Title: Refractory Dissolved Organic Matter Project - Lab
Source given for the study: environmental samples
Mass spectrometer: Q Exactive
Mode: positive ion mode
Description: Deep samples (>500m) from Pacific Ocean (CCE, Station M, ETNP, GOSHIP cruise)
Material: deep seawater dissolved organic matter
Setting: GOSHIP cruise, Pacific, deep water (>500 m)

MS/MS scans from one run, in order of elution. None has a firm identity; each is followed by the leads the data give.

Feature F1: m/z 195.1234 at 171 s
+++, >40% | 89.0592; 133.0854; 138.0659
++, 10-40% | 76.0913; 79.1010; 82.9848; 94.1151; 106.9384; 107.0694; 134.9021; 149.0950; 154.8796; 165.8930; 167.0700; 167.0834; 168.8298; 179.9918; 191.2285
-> Low-mass fragments fit 138.0659 C6H8N3O+, 133.0854 C6H13O3+, 107.0694 C4H11O3+, 89.0592 C4H9O2+.

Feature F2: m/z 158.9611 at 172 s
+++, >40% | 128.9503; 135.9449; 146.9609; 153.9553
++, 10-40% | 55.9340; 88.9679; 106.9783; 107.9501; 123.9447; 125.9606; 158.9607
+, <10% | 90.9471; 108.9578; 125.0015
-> Reads as inorganic or metal-containing ion. Confidence 0.80.

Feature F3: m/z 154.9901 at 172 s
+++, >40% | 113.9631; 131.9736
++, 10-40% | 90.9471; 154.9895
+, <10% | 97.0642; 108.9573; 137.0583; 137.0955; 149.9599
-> Reads as inorganic or metal-containing ion. Confidence 0.80.

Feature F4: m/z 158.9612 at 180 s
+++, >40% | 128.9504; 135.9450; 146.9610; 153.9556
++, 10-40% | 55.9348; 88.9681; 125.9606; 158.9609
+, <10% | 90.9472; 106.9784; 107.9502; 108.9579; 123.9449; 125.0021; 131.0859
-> Reads as inorganic or metal-containing ion. Confidence 0.80.

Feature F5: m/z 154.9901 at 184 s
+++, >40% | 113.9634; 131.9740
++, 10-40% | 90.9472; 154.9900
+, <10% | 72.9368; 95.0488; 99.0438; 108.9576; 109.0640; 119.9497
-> Reads as inorganic or metal-containing ion. Confidence 0.80.

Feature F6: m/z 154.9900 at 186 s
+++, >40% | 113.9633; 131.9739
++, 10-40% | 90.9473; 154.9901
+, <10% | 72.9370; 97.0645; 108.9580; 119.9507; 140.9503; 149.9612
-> Reads as inorganic or metal-containing ion. Confidence 0.80.

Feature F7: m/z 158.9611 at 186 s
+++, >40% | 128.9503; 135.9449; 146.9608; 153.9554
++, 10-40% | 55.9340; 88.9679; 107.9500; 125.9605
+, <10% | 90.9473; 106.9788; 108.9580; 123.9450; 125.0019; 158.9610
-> Reads as inorganic or metal-containing ion. Confidence 0.80.

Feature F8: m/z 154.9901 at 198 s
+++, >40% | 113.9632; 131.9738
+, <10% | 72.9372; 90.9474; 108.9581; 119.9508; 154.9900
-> Reads as inorganic or metal-containing ion. Confidence 0.80.

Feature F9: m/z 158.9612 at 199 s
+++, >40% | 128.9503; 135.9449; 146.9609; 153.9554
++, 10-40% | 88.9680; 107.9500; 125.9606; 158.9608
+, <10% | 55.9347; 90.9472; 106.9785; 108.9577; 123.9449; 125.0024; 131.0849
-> Reads as inorganic or metal-containing ion. Confidence 0.80.

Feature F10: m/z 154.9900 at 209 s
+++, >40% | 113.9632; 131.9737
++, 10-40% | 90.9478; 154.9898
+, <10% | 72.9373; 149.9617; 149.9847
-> Reads as inorganic or metal-containing ion. Confidence 0.80.

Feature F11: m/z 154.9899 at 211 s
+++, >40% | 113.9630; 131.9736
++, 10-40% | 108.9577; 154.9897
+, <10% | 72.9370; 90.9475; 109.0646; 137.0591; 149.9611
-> Reads as inorganic or metal-containing ion. Confidence 0.80.

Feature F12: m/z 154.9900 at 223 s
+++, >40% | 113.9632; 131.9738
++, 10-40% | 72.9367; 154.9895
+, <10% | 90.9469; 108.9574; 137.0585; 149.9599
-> Reads as inorganic or metal-containing ion. Confidence 0.80.

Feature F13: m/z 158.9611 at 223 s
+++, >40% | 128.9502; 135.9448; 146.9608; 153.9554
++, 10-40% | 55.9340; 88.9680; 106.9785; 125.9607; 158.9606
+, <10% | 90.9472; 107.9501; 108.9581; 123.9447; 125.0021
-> Reads as inorganic or metal-containing ion. Confidence 0.80.

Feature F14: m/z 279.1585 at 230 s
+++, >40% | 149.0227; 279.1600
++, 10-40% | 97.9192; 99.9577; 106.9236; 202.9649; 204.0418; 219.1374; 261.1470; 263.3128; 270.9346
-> Mass differences fit H2O to 261.1470, C2H4O2 to 219.1374. Likely formula C16H22O4 ([M+H]+, ion C16H23O4+). Likely class: Benzene and substituted derivatives. Confidence 0.74.
Possible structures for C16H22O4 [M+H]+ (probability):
- Octyl hydrogen phthalate, CCCCCCCCOC(=O)c1ccccc1C(=O)O 0.18
- Diisobutyl phthalate, CC(C)COC(=O)c1ccccc1C(=O)OCC(C)C 0.04
- something else 0.78

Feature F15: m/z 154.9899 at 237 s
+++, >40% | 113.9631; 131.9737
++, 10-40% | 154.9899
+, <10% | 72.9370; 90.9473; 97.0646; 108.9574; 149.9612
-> Reads as inorganic or metal-containing ion. Confidence 0.80.
